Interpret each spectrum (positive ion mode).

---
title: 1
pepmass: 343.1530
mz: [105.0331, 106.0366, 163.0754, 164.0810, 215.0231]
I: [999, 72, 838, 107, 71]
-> Tentatively Di(propylene glycol) dibenzoate, CC(COCC(C)OC(=O)c1ccccc1)OC(=O)c1ccccc1 (C20H22O5, [M+H]+). Likely class: Benzene and substituted derivatives. Estimated probability 0.60. Elutes at 298 s.
Candidates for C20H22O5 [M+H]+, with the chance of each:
  Di(propylene glycol) dibenzoate, CC(COCC(C)OC(=O)c1ccccc1)OC(=O)c1ccccc1 0.60
  2-(2-benzoyloxypropoxy)propyl benzoate, CC(COC(=O)c1ccccc1)OCC(C)OC(=O)c1ccccc1 0.11
  3-(3-benzoyloxypropoxy)propyl benzoate, O=C(OCCCOCCCOC(=O)c1ccccc1)c1ccccc1 0.10
  2-(1-benzoyloxypropan-2-yloxy)propyl benzoate, CC(COC(=O)c1ccccc1)OC(C)COC(=O)c1ccccc1 0.09
  not listed 0.10
Peaks:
  163.0754: C10H11O2+ (C10H12O3 lost)
  105.0331: C7H5O+

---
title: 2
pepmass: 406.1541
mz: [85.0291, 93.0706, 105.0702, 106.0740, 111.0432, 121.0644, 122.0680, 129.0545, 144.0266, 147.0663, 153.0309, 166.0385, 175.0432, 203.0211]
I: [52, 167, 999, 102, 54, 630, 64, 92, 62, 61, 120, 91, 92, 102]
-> Small ions: 93.0706 C7H9+, 85.0291 C4H5O2+. Formula: undetermined. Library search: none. Elutes at 321 s.

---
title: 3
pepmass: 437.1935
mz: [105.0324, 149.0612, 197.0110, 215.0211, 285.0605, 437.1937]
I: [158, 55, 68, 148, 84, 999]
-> Best ion formula, uncertain: C24H30NaO6+. A better scan would help confirm this. Elutes at 350 s.

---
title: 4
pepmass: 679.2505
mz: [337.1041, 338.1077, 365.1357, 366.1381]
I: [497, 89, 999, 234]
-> Formula candidates: C29H43O18+ 0.08. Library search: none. Elutes at 360 s.

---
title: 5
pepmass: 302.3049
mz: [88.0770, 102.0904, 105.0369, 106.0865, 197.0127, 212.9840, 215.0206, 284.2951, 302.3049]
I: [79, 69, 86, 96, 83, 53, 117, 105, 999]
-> The ion is C18H40NO2+. Estimated probability 1.00. Elutes at 364 s.
Peaks:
  302.3049: precursor
  284.2951: C18H38NO+ (H2O lost)

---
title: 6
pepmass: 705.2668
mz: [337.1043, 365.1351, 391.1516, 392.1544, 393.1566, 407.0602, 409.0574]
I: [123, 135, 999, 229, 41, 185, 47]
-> Formula candidates: C42H41O10+ 0.13. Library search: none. Elutes at 382 s.

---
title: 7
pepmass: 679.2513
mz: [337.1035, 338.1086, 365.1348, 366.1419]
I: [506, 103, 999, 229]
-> Likely formula C19H20O5 ([2M+Na]+, ion C38H40NaO10+). This ion alone may not settle the call. Estimated probability 0.73. Elutes at 391 s.

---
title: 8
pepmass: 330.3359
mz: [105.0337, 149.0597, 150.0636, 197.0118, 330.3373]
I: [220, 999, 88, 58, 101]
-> The ion is C20H44NO2+. Elutes at 409 s.

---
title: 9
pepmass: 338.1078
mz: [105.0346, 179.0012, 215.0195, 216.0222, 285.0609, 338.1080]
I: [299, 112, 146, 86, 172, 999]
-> Best ion formula, uncertain: C18H18NaO5+. What was isolated is the M+1 isotope of that ion. Elutes at 422 s.

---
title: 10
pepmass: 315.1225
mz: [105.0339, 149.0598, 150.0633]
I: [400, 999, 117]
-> Likely Diethylene glycol dibenzoate, O=C(OCCOCCOC(=O)c1ccccc1)c1ccccc1 or a close isomer (C18H18O5, [M+H]+). Estimated probability 0.89. Elutes at 426 s.
Candidates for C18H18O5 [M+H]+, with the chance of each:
  Diethylene glycol dibenzoate, O=C(OCCOCCOC(=O)c1ccccc1)c1ccccc1 0.42
  not listed 0.58
Peaks:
  149.0598: C9H9O2+ (C9H10O3 lost)
  105.0339: C7H5O+

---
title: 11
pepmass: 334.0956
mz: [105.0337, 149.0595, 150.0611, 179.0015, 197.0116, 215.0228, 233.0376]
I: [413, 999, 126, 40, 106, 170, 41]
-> Formula candidates: C15H17N3O4P+ 0.11. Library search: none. Elutes at 427 s.

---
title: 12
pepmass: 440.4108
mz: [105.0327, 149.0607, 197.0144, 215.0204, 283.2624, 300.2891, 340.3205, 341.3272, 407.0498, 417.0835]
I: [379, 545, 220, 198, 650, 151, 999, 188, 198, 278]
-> Formula candidates: C27H54NO3+ 0.75. The first would be C27H53NO3 as [M+H]+. Under C27H54NO3+: main product ions: 340.3205 C21H42NO2+, 300.2891 C18H38NO2+, 283.2624 C18H35O2+, 105.0327 C7H5O+. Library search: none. Elutes at 460 s.

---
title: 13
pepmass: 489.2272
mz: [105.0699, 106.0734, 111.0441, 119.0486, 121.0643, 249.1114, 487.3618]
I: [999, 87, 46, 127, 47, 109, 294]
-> Best ion formula, uncertain: C30H33O6+. This ion alone may not settle the call. Estimated probability 0.81. Elutes at 460 s.
Peaks:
  249.1114: C14H17O4+
  121.0643: C8H9O+
  119.0486: C8H7O+
  111.0441: C6H7O2+
  105.0699: C8H9+

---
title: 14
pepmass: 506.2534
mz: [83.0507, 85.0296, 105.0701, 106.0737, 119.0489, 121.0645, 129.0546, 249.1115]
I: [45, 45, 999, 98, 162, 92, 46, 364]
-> Tentatively Cc1ccc(C2OCC(C3OC(c4ccc(C)cc4)OC4COC(c5ccc(C)cc5)OC43)O2)cc1 or a related isomer (C30H32O6, [M+NH4]+). Estimated probability 0.51. Elutes at 461 s.
Candidates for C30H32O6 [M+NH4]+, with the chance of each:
  Cc1ccc(C2OCC(C3OC(c4ccc(C)cc4)OC4COC(c5ccc(C)cc5)OC43)O2)cc1 0.19
  not listed 0.81
Peaks:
  249.1115: C14H17O4+
  129.0546: C6H9O3+
  121.0645: C8H9O+
  119.0489: C8H7O+
  105.0701: C8H9+
  85.0296: C4H5O2+
  83.0507: C5H7O+

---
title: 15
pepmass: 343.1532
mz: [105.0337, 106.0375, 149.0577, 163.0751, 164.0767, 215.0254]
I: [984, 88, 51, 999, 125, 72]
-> Tentatively Di(propylene glycol) dibenzoate, CC(COCC(C)OC(=O)c1ccccc1)OC(=O)c1ccccc1 (C20H22O5, [M+H]+). Likely class: Benzene and substituted derivatives. Estimated probability 0.61. Elutes at 464 s.
Candidates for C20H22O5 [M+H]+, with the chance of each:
  Di(propylene glycol) dibenzoate, CC(COCC(C)OC(=O)c1ccccc1)OC(=O)c1ccccc1 0.61
  2-(2-benzoyloxypropoxy)propyl benzoate, CC(COC(=O)c1ccccc1)OCC(C)OC(=O)c1ccccc1 0.11
  3-(3-benzoyloxypropoxy)propyl benzoate, O=C(OCCCOCCCOC(=O)c1ccccc1)c1ccccc1 0.10
  2-(1-benzoyloxypropan-2-yloxy)propyl benzoate, CC(COC(=O)c1ccccc1)OC(C)COC(=O)c1ccccc1 0.09
  not listed 0.09
Peaks:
  163.0751: C10H11O2+ (C10H12O3 lost)
  105.0337: C7H5O+

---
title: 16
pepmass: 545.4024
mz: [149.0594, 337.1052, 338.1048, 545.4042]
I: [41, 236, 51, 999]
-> Best ion formula, uncertain: C28H58NaO8+. This ion alone may not settle the call. Elutes at 480 s.

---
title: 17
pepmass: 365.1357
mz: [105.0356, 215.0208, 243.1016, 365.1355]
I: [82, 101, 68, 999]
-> Best ion formula, uncertain: C20H22NaO5+. A better scan would help confirm this. Elutes at 486 s.

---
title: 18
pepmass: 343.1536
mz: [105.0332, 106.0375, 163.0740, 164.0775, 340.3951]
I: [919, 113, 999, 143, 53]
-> Tentatively Di(propylene glycol) dibenzoate, CC(COCC(C)OC(=O)c1ccccc1)OC(=O)c1ccccc1 (C20H22O5, [M+H]+). Estimated probability 0.61. Elutes at 502 s.
Candidates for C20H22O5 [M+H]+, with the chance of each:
  Di(propylene glycol) dibenzoate, CC(COCC(C)OC(=O)c1ccccc1)OC(=O)c1ccccc1 0.61
  2-(2-benzoyloxypropoxy)propyl benzoate, CC(COC(=O)c1ccccc1)OCC(C)OC(=O)c1ccccc1 0.11
  3-(3-benzoyloxypropoxy)propyl benzoate, O=C(OCCCOCCCOC(=O)c1ccccc1)c1ccccc1 0.10
  2-(1-benzoyloxypropan-2-yloxy)propyl benzoate, CC(COC(=O)c1ccccc1)OC(C)COC(=O)c1ccccc1 0.09
  not listed 0.09
Peaks:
  163.0740: C10H11O2+ (C10H12O3 lost)
  105.0332: C7H5O+

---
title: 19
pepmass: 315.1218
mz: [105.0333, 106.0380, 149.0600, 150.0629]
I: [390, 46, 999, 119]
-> [M+H]+ of C18H18O5, probably Diethylene glycol dibenzoate, O=C(OCCOCCOC(=O)c1ccccc1)c1ccccc1. A better scan would help confirm this. Estimated probability 0.82. Elutes at 523 s.
Candidates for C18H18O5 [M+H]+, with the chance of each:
  Diethylene glycol dibenzoate, O=C(OCCOCCOC(=O)c1ccccc1)c1ccccc1 0.82
  not listed 0.18
Peaks:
  149.0600: C9H9O2+ (piece *CCOC(=O)c1ccccc1)
  105.0333: C7H5O+ benzoyl

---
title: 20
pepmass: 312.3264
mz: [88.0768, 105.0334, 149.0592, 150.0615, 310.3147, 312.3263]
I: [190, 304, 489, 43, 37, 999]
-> The ion is C20H42NO+. A better scan would help confirm this. Elutes at 533 s.

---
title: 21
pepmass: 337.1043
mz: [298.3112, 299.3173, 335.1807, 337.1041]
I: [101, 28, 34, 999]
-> Best ion formula, uncertain: C18H18NaO5+. A better scan would help confirm this. Elutes at 546 s.

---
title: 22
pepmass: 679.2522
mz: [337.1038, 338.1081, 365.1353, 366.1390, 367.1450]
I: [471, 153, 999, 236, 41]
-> Formula candidates: C40H39O10+ 0.17. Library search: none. Elutes at 552 s.

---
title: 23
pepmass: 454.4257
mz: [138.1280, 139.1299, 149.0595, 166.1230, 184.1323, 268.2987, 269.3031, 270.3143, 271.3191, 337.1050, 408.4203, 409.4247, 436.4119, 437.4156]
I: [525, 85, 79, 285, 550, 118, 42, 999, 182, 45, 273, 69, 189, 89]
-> Tentatively 10-(octadecylamino)-10-oxodecanoic acid, CCCCCCCCCCCCCCCCCCNC(=O)CCCCCCCCC(=O)O or a related isomer (C28H55NO3, [M+H]+). Likely class: Fatty Acyls. Estimated probability 0.68. Elutes at 553 s.
Candidates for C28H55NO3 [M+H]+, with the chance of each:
  10-(octadecylamino)-10-oxodecanoic acid, CCCCCCCCCCCCCCCCCCNC(=O)CCCCCCCCC(=O)O 0.68
  not listed 0.32
Peaks:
  436.4119: C28H54NO2+ (H2O lost)
  408.4203: C27H54NO+ (CH2O2 lost)
  270.3143: C18H40N+ (C10H16O3 lost)
  268.2987: C18H38N+ (C10H18O3 lost)
  184.1323: C10H18NO2+
  166.1230: C10H16NO+
  138.1280: C9H16N+

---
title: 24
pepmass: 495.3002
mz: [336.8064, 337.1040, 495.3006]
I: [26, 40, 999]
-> The ion is C29H45NaO3P+. This ion alone may not settle the call. Elutes at 558 s.

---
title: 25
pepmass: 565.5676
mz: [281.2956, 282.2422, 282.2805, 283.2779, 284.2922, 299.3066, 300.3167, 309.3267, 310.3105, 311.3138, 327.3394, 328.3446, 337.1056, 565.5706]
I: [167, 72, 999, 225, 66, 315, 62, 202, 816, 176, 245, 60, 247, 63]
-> Likely N-[2-(hexadecanoylamino)ethyl]octadecanamide, CCCCCCCCCCCCCCCCCC(=O)NCCNC(=O)CCCCCCCCCCCCCCC or a close isomer (C36H72N2O2, [M+H]+). Estimated probability 0.73. Elutes at 565 s.
Candidates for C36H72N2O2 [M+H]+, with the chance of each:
  N-[2-(hexadecanoylamino)ethyl]octadecanamide, CCCCCCCCCCCCCCCCCC(=O)NCCNC(=O)CCCCCCCCCCCCCCC 0.73
  not listed 0.27
Peaks:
  565.5706: precursor
  327.3394: C20H43N2O+
  310.3105: C20H40NO+
  309.3267: C20H41N2+
  299.3066: C18H39N2O+
  284.2922: C18H38NO+
  283.2779: C17H35N2O+
  282.2805: C18H36NO+
  282.2422: C17H32NO2+
  281.2956: C18H37N2+

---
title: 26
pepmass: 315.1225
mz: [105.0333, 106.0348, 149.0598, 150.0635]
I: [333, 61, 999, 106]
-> Likely Diethylene glycol dibenzoate, O=C(OCCOCCOC(=O)c1ccccc1)c1ccccc1 or a close isomer (C18H18O5, [M+H]+). Estimated probability 0.89. Elutes at 574 s.
Candidates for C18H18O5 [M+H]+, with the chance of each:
  Diethylene glycol dibenzoate, O=C(OCCOCCOC(=O)c1ccccc1)c1ccccc1 0.42
  not listed 0.58
Peaks:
  149.0598: C9H9O2+ (C9H10O3 lost)
  105.0333: C7H5O+

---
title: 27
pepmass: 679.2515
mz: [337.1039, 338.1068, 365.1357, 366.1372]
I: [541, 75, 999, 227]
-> Formula candidates: C40H39O10+ 0.12. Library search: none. Elutes at 585 s.

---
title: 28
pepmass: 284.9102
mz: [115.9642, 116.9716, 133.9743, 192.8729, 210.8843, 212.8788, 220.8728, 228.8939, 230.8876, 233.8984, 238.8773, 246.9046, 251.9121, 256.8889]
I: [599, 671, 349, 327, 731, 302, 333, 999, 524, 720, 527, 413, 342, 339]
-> Reads as inorganic or metal-containing ion. Estimated probability 0.80. Elutes at 612 s.

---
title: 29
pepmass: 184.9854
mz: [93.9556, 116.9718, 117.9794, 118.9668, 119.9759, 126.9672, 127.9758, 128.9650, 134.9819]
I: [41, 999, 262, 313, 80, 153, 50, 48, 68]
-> Reads as inorganic or metal-containing ion. Estimated probability 0.80. Elutes at 614 s.

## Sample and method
Mass spectrometer: maXis
Method: C18 RP-UPLC maXis Impact positive mode
Run type: blank
Tags: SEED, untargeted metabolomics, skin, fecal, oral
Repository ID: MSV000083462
